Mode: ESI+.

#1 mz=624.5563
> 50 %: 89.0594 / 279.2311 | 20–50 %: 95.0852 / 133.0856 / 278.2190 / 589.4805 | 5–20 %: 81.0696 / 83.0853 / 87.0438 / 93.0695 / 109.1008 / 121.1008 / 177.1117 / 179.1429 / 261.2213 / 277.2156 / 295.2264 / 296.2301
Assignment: Fragments with one fitting formula: 133.0856 C6H13O3+, 121.1008 C9H13+, 109.1008 C8H13+, 95.0852 C7H11+, 93.0695 C7H9+, 89.0594 C4H9O2+, 87.0438 C4H7O2+, 83.0853 C6H11+, 81.0696 C6H9+. Possible markers: 133.0856 (polyethylene glycol unit), 89.0594 (polyethylene glycol unit). The spectrum may be mixed. It comes off at 5.1 min. CE 35.

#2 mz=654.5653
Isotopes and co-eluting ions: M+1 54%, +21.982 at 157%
> 50 %: 573.4859 [C37H65O4+ (loss of C2H11NO2)] | 20–50 %: 89.0595 / 107.9512 / 292.1519 / 623.1414
Assignment: Ion formula probably C39H76NO6+. This scan alone may not settle the call. It comes off at 5.1 min. CE 35.

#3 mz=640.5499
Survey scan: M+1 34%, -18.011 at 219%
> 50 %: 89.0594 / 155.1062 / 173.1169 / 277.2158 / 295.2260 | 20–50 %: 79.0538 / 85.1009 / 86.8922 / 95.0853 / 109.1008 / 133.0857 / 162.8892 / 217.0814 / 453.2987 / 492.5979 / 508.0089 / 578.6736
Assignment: Fragments with one fitting formula: 173.1169 C9H17O3+, 155.1062 C9H15O2+, 133.0857 C6H13O3+, 109.1008 C8H13+, 95.0853 C7H11+, 89.0594 C4H9O2+, 85.1009 C6H13+, 79.0538 C6H7+. Possible markers: 133.0857 (polyethylene glycol unit), 89.0594 (polyethylene glycol unit). It comes off at 5.1 min. CE 35.

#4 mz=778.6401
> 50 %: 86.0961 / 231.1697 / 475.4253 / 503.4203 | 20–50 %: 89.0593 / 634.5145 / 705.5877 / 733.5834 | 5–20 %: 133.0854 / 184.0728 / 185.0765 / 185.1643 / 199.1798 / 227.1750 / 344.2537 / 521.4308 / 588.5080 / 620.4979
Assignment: Neutral losses: C2H7N to 733.5834. Fragments with one fitting formula: 133.0854 C6H13O3+, 89.0593 C4H9O2+, 86.0961 C5H12N+. Possible markers: 133.0854 (polyethylene glycol unit), 89.0593 (polyethylene glycol unit). The spectrum may be mixed. It comes off at 5.1 min. CE 35.

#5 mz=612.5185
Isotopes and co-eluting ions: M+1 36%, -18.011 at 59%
> 50 %: 109.1009 [C8H13+] / 155.1064 [C9H15O2+] / 173.1170 [C9H17O3+] | 20–50 %: 89.0594 / 277.2159 [C18H29O2+] / 295.2266 [C18H31O3+] | 5–20 %: 81.0697 [C6H9+] / 83.0853 [C6H11+] / 95.0852 [C7H11+] / 97.1009 [C7H13+] / 121.1009 [C9H13+] / 133.0857 / 137.0960 [C9H13O+] | ≤ 5 %: 93.0696 [C7H9+] / 107.0852 [C8H11+] / 119.0852 [C9H11+] / 195.1379 [C12H19O2+] / 559.4733
Assignment: Ion formula probably C36H70NO6+. It comes off at 5.1 min. CE 35.

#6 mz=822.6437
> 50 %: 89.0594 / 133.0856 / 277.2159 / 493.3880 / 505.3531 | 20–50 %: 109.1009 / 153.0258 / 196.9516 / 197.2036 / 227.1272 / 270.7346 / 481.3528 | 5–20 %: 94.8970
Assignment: Fragments with one fitting formula: 133.0856 C6H13O3+, 109.1009 C8H13+, 89.0594 C4H9O2+. Possible markers: 133.0856 (polyethylene glycol unit), 89.0594 (polyethylene glycol unit). The spectrum may be mixed. It comes off at 5.1 min. CE 35.

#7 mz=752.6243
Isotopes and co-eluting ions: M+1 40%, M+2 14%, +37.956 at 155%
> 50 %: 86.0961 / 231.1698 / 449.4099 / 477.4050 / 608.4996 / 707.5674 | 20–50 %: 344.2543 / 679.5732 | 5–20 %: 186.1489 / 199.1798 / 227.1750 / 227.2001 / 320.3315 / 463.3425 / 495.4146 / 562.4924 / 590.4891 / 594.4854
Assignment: Neutral losses: C2H7N to 707.5674. Fragments with one fitting formula: 86.0961 C5H12N+. Possible markers: 86.0961 (leucine or isoleucine immonium). It comes off at 5.1 min. CE 35.

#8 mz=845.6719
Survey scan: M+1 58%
> 50 %: 184.0729 [C5H15NO4P+] | 5–20 %: 124.9996 [C2H6O4P+] | ≤ 5 %: 131.9010 / 147.1875 / 156.8876 / 267.2961 / 330.9951 / 345.9097 / 577.0347 / 593.7365 / 686.5411 / 783.3169 / 829.4116
Assignment: Ion formula probably C47H94N2O8P+. It comes off at 5.1 min. CE 35.

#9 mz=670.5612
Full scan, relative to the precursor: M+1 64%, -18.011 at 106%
> 50 %: 81.0697 [C6H9+] / 89.0594 / 160.1648 / 339.2892 [C21H39O3+] / 498.9452
Assignment: Ion formula probably C39H76NO7+. This scan alone may not settle the call. It comes off at 5.1 min. CE 35.

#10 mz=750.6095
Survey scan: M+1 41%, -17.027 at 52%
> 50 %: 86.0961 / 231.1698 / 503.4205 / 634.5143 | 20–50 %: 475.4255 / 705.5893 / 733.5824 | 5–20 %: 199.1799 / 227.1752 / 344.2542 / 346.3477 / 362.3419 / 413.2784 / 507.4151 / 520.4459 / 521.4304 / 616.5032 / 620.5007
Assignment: Neutral losses: NH3 to 733.5824, CH3NO to 705.5893. Fragments with one fitting formula: 86.0961 C5H12N+. Possible markers: 86.0961 (leucine or isoleucine immonium). It comes off at 5.1 min. CE 35.

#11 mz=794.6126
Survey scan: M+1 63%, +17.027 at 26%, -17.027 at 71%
> 50 %: 227.2005 [C14H27O2+] / 467.3730 [C28H51O5+] / 505.3514 [C30H49O6+] / 761.5934 | 20–50 %: 94.9499 / 95.0853 [C7H11+] / 97.1012 [C7H13+] / 107.0855 [C8H11+] / 109.1008 [C8H13+] / 179.8448 / 356.3165 / 439.3436 / 481.3504 [C28H49O6+] / 523.3629 [C30H51O7+] / 573.4857 [C37H65O4+] / 792.0753
Assignment: Ion formula probably C46H84NO9+. This ion alone may not settle the call. It comes off at 5.1 min. CE 35.

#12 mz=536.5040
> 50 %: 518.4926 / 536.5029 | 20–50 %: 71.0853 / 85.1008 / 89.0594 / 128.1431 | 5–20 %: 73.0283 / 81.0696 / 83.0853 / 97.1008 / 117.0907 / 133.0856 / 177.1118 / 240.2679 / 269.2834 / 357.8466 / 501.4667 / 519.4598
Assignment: Neutral losses: H2O to 518.4926. Fragments with one fitting formula: 133.0856 C6H13O3+, 128.1431 C8H18N+, 117.0907 C6H13O2+, 97.1008 C7H13+, 89.0594 C4H9O2+, 85.1008 C6H13+, 83.0853 C6H11+, 81.0696 C6H9+, 73.0283 C3H5O2+, 71.0853 C5H11+. Possible markers: 133.0856 (polyethylene glycol unit), 89.0594 (polyethylene glycol unit). The spectrum may be mixed. It comes off at 5.1 min. CE 35.

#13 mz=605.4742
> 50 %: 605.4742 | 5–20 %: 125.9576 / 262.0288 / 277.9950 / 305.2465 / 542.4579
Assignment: Ion formula probably C37H65O6+. This scan alone may not settle the call. The spectrum may be mixed. It comes off at 5.1 min. CE 35.

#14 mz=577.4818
> 50 %: 277.2156 [C18H29O2+] | 20–50 %: 89.0594 / 133.0855 / 179.1424 [C12H19O+] / 295.2263 [C18H31O3+] | 5–20 %: 73.0282 [C3H5O2+] / 81.0696 [C6H9+] / 93.0697 [C7H9+] / 95.0851 [C7H11+] / 107.0855 [C8H11+] / 109.1008 [C8H13+] / 121.1008 [C9H13+] / 147.1166 [C11H15+] / 151.1114 [C10H15O+] / 161.1320 [C12H17+] / 177.1117 / 279.2307 [C18H31O2+] / 560.3868
Assignment: Ion formula probably C36H65O5+. This scan alone may not settle the call. The spectrum may be mixed. It comes off at 5.1 min. CE 35.

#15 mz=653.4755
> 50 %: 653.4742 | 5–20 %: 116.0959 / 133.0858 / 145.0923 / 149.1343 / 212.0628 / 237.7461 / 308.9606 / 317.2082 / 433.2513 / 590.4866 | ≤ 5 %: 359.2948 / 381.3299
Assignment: Ion formula probably C39H66NaO6+. This ion alone may not settle the call. It comes off at 5.1 min. CE 35.

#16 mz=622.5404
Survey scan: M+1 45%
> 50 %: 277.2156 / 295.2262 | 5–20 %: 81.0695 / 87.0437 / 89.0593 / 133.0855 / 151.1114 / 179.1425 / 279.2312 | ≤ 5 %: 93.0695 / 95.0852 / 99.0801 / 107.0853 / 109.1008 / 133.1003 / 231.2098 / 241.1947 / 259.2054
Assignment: Ranked ion formulas (unconfirmed): C38H72NO5+ (100% of fragment height). The first would be C38H68O5 as [M+NH4]+. If C38H72NO5+: peaks explained: 295.2262 C18H31O3+, 279.2312 C18H31O2+, 277.2156 C18H29O2+, 179.1425 C12H19O+, 151.1114 C10H15O+, 109.1008 C8H13+, 95.0852 C7H11+, 87.0437 C4H7O2+, 81.0695 C6H9+. It comes off at 5.1 min. CE 35.

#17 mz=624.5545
> 50 %: 89.0594 / 133.0855 / 279.2314 [C18H31O2+] / 589.4820 | 20–50 %: 85.1009 [C6H13+] / 177.1116 | 5–20 %: 81.0696 [C6H9+] / 87.0438 [C4H7O2+] / 93.0696 [C7H9+] / 95.0851 [C7H11+] / 109.1007 [C8H13+] / 123.1168 [C9H15+] / 263.2369 [C18H31O+] / 277.2152 [C18H29O2+] / 278.2184 / 311.2571 [C19H35O3+] / 351.2161 / 353.2679 [C21H37O4+]
Assignment: C38H74NO5+; most likely C38H70O5 as [M+NH4]+. No structure assigned. This spectrum alone may not be enough to confirm it. The spectrum may be mixed. It comes off at 5.1 min. CE 35.

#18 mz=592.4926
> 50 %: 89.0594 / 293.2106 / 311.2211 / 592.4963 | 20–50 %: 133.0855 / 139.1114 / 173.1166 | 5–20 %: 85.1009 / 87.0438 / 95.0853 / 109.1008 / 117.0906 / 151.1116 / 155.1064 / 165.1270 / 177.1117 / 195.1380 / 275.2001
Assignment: Fragments with one fitting formula: 173.1166 C9H17O3+, 165.1270 C11H17O+, 155.1064 C9H15O2+, 151.1116 C10H15O+, 139.1114 C9H15O+, 133.0855 C6H13O3+, 117.0906 C6H13O2+, 109.1008 C8H13+, 95.0853 C7H11+, 89.0594 C4H9O2+, 87.0438 C4H7O2+, 85.1009 C6H13+. Possible markers: 133.0855 (polyethylene glycol unit), 89.0594 (polyethylene glycol unit). The spectrum may be mixed. It comes off at 5.1 min. CE 35.

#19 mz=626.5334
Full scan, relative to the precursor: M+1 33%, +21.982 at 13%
> 50 %: 563.4656 [C35H63O5+ (loss of C2H9NO)] / 573.4860 [C37H65O4+ (loss of 2 H2O + NH3)] | 20–50 %: 89.0594 / 95.0854 [C7H11+] / 283.2627 [C18H35O2+] / 415.9434 / 591.4969 [C37H67O5+ (loss of H2O + NH3)] | 5–20 %: 81.0695 [C6H9+] / 121.1008 [C9H13+] / 133.0857 / 145.0764 / 264.7429 / 278.7570 / 311.2584 / 486.2908
Assignment: Ion formula probably C37H72NO6+. It comes off at 5.1 min. CE 35.
Possible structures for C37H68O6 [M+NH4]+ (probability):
  CCCCCCCCCCC(O)C1CCC(C(O)CCCCCC(O)CCCCCCCCCCC2=CC(C)OC2=O)O1 12%
  CCCCCCCCCCCCC=CCCC(O)C(O)CCCCCCC(O)CCCCCC1CC(CC(C)=O)C(=O)O1 9%
  4-deoxyannomontacin, CCCCCCCCCCCCC(O)C1CCC(C(O)CCCCCCC(O)CCCCCCCC2=CC(C)OC2=O)O1 5%
  Tonkinecin, CCCCCCCCCCCCC(O)C1CCC(C(O)CCCCCCCCCCCC(O)CCC2=CC(C)OC2=O)O1 5%
  not listed 69%

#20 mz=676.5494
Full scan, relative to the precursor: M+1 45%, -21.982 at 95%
> 50 %: 613.4813 [C39H65O5+ (loss of C2H9NO)] | 20–50 %: 277.2155 [C18H29O2+] | 5–20 %: 81.0694 [C6H9+] / 100.0938 / 105.0477 / 133.1014 [C10H13+] / 142.9097 / 184.0725 [C9H12O4+•] / 219.1737 [C15H23O+] / 326.8775 / 337.2738 [C21H37O3+] / 339.2884 [C21H39O3+] / 351.2522 [C21H35O4+] / 444.9026 / 526.4082 [C30H56NO6+ (loss of C11H18)] | ≤ 5 %: 99.9780 / 126.0221 / 187.8750
Assignment: Ion formula probably C41H74NO6+. It comes off at 5.1 min. CE 35.

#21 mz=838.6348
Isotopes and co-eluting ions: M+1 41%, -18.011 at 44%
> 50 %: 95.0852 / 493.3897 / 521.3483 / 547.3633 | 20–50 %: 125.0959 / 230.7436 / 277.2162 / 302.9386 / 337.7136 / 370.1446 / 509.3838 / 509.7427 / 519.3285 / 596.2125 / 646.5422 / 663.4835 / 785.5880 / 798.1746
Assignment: Fragments with one fitting formula: 125.0959 C8H13O+, 95.0852 C7H11+. It comes off at 5.1 min. CE 35.

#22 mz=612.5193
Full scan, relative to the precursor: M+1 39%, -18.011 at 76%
> 50 %: 109.1007 [C8H13+] / 155.1063 [C9H15O2+] / 173.1169 [C9H17O3+] | 20–50 %: 89.0593 / 277.2160 [C18H29O2+] / 295.2267 [C18H31O3+] | 5–20 %: 85.1009 [C6H13+] / 95.0854 [C7H11+] / 119.0850 [C9H11+] / 133.0855 / 137.0956 [C9H13O+] / 177.1118 | ≤ 5 %: 81.0695 [C6H9+] / 83.0850 [C6H11+] / 87.0437 [C4H7O2+] / 93.0694 [C7H9+] / 97.1008 / 135.1160 [C10H15+]
Assignment: C36H70NO6+; most likely C36H66O6 as [M+NH4]+. No structure assigned. This scan alone may not settle the call. It comes off at 5.2 min. CE 35.

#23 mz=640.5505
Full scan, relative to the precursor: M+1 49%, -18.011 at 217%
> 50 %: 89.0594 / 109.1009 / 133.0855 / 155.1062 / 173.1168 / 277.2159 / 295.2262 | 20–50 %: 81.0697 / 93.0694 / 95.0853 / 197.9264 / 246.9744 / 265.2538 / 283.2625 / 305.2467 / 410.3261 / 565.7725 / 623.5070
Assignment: Fragments with one fitting formula: 173.1168 C9H17O3+, 155.1062 C9H15O2+, 133.0855 C6H13O3+, 109.1009 C8H13+, 95.0853 C7H11+, 93.0694 C7H9+, 89.0594 C4H9O2+, 81.0697 C6H9+. Possible markers: 133.0855 (polyethylene glycol unit), 89.0594 (polyethylene glycol unit). It comes off at 5.2 min. CE 35.

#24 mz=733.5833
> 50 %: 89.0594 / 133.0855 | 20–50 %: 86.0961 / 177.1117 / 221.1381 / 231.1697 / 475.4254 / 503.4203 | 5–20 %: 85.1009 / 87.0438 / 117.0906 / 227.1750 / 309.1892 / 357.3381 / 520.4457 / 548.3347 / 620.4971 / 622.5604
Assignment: Fragments with one fitting formula: 133.0855 C6H13O3+, 117.0906 C6H13O2+, 89.0594 C4H9O2+, 87.0438 C4H7O2+, 86.0961 C5H12N+, 85.1009 C6H13+. Possible markers: 133.0855 (polyethylene glycol unit), 89.0594 (polyethylene glycol unit), 86.0961 (leucine or isoleucine immonium). The spectrum may be mixed. It comes off at 5.2 min. CE 35.

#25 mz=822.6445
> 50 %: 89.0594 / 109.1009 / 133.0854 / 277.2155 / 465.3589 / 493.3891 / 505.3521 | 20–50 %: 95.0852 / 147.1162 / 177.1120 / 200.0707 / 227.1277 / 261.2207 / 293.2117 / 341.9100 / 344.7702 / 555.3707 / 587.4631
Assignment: Fragments with one fitting formula: 147.1162 C11H15+, 133.0854 C6H13O3+, 109.1009 C8H13+, 95.0852 C7H11+, 89.0594 C4H9O2+. Possible markers: 133.0854 (polyethylene glycol unit), 89.0594 (polyethylene glycol unit). The spectrum may be mixed. It comes off at 5.2 min. CE 35.

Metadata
Acquired on: Obitrap ID-X Tribrid
Sample metadata: run type: pooled QC; method: reversed-phase C18, positive ESI, lipidomics; material: Bone
Title: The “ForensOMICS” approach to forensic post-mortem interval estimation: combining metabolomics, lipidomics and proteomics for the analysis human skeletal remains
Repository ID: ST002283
